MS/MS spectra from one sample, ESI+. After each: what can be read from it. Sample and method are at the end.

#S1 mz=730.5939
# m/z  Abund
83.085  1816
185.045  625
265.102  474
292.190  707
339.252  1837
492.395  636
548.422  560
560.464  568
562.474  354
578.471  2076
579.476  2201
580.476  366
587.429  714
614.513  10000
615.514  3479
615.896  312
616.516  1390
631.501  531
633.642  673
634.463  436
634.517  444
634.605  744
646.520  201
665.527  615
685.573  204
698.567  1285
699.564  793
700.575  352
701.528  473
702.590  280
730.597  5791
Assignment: Precursor loses CH4O to 698.567. By mass alone: 83.085 C6H11+. Retention time: 11.9 min.

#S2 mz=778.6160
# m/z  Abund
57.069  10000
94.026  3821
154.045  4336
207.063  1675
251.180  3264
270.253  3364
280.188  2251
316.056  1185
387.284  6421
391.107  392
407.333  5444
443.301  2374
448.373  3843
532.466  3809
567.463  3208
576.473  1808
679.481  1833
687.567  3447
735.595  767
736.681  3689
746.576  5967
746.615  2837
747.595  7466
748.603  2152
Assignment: Precursor loses CH2O to 748.603. By mass alone: 57.069 C4H9+. Retention time: 11.9 min.

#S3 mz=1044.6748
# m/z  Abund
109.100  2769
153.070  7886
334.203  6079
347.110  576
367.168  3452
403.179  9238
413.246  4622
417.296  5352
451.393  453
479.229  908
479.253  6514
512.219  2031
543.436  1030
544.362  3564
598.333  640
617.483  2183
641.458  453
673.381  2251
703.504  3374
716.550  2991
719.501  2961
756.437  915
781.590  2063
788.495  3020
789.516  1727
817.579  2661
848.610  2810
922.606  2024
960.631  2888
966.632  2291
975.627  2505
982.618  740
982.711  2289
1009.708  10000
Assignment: By mass alone: 153.070 C12H9+, 109.100 C8H13+. Retention time: 12.0 min.

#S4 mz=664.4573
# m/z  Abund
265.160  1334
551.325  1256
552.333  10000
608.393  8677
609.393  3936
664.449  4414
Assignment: Ion C42H64O4P+, likely [M+H]+ of C42H63O4P; structure open. The selected precursor is its M+1 isotope peak. (p = 0.73). Retention time: 12.0 min.

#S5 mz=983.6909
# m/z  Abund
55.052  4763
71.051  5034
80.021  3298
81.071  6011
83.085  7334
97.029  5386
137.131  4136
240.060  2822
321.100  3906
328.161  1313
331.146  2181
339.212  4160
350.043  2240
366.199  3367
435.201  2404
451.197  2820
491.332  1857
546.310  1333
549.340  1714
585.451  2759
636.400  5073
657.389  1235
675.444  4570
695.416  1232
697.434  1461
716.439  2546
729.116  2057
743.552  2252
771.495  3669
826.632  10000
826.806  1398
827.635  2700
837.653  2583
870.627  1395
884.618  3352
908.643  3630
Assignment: By mass alone: 97.029 C5H5O2+, 83.085 C6H11+. Retention time: 12.1 min.

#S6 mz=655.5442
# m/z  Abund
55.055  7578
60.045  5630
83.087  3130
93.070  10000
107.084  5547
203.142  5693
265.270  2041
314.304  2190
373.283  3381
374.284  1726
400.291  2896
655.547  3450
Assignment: By mass alone: 93.070 C7H9+, 60.045 C2H6NO+. Retention time: 12.3 min.

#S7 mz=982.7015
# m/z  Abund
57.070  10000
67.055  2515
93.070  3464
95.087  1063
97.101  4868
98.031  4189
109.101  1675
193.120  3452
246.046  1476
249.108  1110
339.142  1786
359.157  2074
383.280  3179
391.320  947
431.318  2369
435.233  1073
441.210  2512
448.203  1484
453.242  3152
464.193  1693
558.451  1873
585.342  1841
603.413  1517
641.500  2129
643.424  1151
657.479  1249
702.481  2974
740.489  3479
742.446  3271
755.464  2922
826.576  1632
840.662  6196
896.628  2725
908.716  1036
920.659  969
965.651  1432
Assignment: By mass alone: 109.101 C8H13+, 97.101 C7H13+, 57.070 C4H9+. Retention time: 12.4 min.

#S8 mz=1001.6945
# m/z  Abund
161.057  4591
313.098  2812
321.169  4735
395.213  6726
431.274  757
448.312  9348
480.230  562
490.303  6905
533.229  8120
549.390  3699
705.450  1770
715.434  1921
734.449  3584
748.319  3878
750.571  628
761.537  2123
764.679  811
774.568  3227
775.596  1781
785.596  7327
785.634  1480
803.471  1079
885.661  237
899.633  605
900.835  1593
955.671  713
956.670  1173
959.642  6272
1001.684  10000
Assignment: Precursor loses C3H6 to 959.642, CH3NO to 956.670. Retention time: 12.4 min.

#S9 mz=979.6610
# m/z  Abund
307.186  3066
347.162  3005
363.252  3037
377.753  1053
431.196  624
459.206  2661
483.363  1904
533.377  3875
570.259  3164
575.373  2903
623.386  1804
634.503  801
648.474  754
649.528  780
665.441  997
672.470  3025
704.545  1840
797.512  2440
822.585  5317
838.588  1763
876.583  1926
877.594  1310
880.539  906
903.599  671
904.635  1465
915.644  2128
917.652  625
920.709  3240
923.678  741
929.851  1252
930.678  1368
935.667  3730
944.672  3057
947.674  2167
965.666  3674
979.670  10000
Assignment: Precursor loses CO2 to 935.667, CH2O2 + H2O to 915.644. Retention time: 12.4 min.

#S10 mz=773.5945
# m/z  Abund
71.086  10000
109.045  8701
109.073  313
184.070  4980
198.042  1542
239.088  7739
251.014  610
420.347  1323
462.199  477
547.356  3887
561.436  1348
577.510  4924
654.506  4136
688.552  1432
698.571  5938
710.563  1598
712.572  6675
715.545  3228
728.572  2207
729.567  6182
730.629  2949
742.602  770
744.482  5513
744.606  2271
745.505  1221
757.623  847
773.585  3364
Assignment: Precursor loses CH3NO to 728.572. By mass alone: 71.086 C5H11+. Retention time: 12.4 min.

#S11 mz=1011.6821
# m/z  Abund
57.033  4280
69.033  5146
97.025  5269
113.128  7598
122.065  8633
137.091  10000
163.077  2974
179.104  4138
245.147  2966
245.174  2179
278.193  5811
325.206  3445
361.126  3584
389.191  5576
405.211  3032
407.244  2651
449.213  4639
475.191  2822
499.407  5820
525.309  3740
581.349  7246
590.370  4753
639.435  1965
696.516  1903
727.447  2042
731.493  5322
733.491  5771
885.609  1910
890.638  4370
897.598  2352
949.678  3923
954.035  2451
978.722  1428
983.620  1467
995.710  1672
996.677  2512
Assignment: By mass alone: 69.033 C4H5O+, 57.033 C3H5O+. Retention time: 12.6 min.

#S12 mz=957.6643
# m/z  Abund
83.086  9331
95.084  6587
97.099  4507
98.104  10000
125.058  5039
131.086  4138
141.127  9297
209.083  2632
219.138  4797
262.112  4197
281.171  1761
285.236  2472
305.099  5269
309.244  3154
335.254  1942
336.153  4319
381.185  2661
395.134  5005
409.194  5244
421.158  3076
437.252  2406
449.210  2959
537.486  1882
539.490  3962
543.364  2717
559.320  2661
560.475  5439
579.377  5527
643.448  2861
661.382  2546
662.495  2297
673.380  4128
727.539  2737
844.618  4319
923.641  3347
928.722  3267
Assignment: Tentative composition C56H93O12+. Retention time: 12.7 min.

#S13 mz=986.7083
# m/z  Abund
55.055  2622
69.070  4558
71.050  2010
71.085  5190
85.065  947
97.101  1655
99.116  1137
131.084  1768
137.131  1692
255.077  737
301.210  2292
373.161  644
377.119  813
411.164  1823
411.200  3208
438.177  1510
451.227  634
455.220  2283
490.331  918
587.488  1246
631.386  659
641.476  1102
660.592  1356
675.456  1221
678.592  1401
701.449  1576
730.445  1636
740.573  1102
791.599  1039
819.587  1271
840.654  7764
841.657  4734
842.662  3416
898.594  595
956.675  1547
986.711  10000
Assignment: By mass alone: 131.084 C10H11+, 99.116 C7H15+, 97.101 C7H13+, 85.065 C5H9O+, 71.085 C5H11+, 69.070 C5H9+, 55.055 C4H7+. Retention time: 12.7 min.

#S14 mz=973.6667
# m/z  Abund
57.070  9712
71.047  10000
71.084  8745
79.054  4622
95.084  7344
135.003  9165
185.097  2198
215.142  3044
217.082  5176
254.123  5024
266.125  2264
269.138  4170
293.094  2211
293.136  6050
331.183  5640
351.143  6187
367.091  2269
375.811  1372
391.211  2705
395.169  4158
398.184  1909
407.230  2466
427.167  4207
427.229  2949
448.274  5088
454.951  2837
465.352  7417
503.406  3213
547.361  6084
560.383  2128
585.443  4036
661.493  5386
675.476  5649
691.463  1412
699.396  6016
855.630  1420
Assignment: By mass alone: 79.054 C6H7+, 57.070 C4H9+. Retention time: 12.8 min.

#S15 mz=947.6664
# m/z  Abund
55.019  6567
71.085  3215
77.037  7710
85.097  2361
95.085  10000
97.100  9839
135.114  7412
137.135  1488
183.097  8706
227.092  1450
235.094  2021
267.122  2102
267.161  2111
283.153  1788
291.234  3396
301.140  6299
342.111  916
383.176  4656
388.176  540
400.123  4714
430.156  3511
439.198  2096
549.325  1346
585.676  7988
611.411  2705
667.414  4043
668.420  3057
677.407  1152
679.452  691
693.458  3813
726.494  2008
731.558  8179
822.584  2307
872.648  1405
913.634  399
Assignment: By mass alone: 95.085 C7H11+, 71.085 C5H11+. Retention time: 12.8 min.

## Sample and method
Sample origin: Tunicata
MS platform: 6545 Q-TOF LC/MS
Preparation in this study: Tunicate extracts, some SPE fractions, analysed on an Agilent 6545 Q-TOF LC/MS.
Material: tunicate
Method: Agilent 6545 Q-TOF LC/MS
Study: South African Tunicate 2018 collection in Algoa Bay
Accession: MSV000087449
